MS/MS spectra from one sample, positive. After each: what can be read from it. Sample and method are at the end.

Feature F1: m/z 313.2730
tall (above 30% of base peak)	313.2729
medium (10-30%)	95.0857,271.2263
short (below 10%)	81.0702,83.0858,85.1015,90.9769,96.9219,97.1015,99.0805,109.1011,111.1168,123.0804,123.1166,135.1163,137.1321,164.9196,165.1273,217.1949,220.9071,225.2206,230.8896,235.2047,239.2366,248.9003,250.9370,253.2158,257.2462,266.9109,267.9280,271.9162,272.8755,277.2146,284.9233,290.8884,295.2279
Neutral losses: C3H6 to 271.2263. Peaks explained: 271.2263 C16H31O3+, 95.0857 C7H11+, 85.1015 C6H13+. Probably MG 16:0, C19H38O4, as [M+H-H2O]+. Retention 22.8 min. CE 25.

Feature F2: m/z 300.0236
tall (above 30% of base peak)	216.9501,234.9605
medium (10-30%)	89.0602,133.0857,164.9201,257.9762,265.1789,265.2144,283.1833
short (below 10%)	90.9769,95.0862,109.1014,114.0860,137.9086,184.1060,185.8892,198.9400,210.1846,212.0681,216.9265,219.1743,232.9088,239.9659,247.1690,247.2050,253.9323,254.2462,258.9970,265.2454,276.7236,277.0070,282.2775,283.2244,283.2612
Fragments with one fitting formula: 89.0602 C4H9O2+. No formula scored well. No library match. The spectrum may be mixed. Retention 22.8 min. CE 25.

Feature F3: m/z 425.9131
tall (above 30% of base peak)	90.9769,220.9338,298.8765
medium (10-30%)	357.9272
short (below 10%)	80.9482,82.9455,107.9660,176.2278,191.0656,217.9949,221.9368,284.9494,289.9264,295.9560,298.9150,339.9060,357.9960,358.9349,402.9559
Reads as inorganic or metal-containing ion. Retention 22.8 min. CE 25.

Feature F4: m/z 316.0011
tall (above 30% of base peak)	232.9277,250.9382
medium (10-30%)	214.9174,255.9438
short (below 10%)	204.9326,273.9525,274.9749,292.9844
Reads as inorganic or metal-containing ion. Retention 22.8 min. CE 25.

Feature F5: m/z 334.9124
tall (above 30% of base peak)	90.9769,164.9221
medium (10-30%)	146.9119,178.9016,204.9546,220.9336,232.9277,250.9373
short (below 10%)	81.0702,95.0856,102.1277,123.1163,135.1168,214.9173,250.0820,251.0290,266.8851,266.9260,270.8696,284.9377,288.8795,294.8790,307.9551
Reads as inorganic or metal-containing ion. The spectrum may be mixed. Retention 22.8 min. CE 25.

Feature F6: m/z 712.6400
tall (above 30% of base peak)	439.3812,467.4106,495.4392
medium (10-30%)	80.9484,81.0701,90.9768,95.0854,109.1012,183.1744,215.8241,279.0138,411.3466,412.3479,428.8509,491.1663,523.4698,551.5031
Fragments: 467.4106 C29H55O4+, 411.3466 C25H47O4+, 183.1744 C12H23O+, 109.1012 C8H13+, 95.0854 C7H11+, 81.0701 C6H9+. Ion formula C43H86NO6+; adduct and structure open. Retention 22.8 min. CE 25.

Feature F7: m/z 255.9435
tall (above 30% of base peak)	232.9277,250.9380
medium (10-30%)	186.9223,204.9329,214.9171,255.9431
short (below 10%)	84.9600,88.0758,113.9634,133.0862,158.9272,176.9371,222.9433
Reads as inorganic or metal-containing ion. The spectrum may be mixed. Retention 22.9 min. CE 25.

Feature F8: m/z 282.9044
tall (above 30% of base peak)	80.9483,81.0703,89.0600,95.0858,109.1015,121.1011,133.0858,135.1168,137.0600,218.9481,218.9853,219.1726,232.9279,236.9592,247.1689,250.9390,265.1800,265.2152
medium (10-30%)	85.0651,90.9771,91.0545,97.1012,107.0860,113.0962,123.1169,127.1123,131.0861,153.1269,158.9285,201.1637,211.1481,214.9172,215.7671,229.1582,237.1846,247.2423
Fragments with one fitting formula: 81.0703 C6H9+. No formula scored well. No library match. The spectrum may be mixed. Retention 22.8 min. CE 25.

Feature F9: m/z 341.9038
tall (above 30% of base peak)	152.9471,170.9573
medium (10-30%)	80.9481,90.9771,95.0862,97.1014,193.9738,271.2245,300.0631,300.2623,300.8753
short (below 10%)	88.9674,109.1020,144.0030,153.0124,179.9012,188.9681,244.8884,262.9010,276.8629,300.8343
Reads as inorganic or metal-containing ion. Retention 22.8 min. CE 25.

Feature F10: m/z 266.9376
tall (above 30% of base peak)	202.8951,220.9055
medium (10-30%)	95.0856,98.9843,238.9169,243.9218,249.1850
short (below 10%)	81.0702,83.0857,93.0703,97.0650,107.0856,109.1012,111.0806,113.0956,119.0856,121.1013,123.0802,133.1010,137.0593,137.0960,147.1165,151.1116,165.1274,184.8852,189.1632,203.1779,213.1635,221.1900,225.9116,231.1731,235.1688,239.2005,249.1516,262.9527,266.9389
Reads as inorganic or metal-containing ion. This scan alone may not settle the call. The spectrum may be mixed. Retention 22.9 min. CE 25.

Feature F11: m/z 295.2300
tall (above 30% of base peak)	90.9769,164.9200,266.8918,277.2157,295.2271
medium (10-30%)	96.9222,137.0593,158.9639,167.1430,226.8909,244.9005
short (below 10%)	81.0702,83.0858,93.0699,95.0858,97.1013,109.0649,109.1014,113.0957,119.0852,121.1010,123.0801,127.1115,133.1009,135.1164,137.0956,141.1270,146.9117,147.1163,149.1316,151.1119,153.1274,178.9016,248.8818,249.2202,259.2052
Fragments with one fitting formula: 95.0858 C7H11+, 83.0858 C6H11+, 81.0702 C6H9+. No formula scored well. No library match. Retention 22.8 min. CE 25.

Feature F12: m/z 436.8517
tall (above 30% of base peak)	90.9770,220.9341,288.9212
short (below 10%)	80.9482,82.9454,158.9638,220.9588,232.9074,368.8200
Reads as inorganic or metal-containing ion. Retention 22.9 min. CE 25.

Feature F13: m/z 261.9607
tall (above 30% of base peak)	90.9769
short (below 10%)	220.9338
Reads as inorganic or metal-containing ion. Retention 22.8 min. CE 25.

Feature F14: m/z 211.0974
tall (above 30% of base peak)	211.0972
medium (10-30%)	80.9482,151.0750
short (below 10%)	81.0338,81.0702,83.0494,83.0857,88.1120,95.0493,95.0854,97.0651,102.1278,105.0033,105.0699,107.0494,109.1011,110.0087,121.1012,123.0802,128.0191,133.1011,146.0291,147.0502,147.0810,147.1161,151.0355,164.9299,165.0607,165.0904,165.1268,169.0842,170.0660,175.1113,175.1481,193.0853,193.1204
Assigned ions: 193.0853 C11H13O3+, 151.0750 C9H11O2+, 123.0802 C8H11O+, 95.0854 C7H11+, 83.0857 C6H11+, 81.0702 C6H9+. Best ion formula, uncertain: C11H15O4+. Retention 22.8 min. CE 25.

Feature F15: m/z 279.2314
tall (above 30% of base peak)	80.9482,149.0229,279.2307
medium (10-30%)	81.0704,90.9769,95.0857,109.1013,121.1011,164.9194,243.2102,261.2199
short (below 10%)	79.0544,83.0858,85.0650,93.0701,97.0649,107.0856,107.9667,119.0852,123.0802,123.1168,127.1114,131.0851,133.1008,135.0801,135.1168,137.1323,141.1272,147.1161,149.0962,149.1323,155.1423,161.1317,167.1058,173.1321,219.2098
Neutral losses: 2 H2O to 243.2102. Main product ions: 121.1011 C9H13+, 95.0857 C7H11+. Ion formula C18H31O2+; adduct and structure open. Retention 22.8 min. CE 25.

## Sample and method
Sample origin: Homo sapiens
MS platform: ABI Sciex 6600 TripleTOF
Study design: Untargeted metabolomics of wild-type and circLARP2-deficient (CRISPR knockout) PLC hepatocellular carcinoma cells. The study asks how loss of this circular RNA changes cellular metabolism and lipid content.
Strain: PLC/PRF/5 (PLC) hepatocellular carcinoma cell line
Material: Cultured cells
Genotype: wild type
Run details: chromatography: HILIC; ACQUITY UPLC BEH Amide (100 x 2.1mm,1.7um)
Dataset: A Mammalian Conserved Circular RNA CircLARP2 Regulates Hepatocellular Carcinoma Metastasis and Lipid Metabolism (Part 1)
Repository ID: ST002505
